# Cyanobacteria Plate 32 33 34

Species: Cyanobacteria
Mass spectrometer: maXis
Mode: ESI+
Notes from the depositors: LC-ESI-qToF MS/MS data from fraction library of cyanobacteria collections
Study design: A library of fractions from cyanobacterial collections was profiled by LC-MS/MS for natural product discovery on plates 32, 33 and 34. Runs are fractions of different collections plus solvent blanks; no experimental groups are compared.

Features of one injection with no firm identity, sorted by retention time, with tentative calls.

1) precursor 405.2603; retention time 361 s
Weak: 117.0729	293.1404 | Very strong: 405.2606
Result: Tentative composition C22H38NaO5+. This ion alone may not settle the call.

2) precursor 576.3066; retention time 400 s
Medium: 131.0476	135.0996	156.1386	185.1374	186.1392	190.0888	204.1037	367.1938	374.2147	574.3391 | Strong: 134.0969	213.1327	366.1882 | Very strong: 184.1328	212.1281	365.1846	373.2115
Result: Low-mass fragments fit 156.1386 C9H18NO+, 134.0969 C9H12N+.

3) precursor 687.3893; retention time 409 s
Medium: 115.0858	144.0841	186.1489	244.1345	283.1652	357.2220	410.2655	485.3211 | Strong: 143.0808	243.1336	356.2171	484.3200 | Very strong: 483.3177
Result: Low-mass fragments fit 143.0808 C6H11N2O2+, 115.0858 C5H11N2O+.
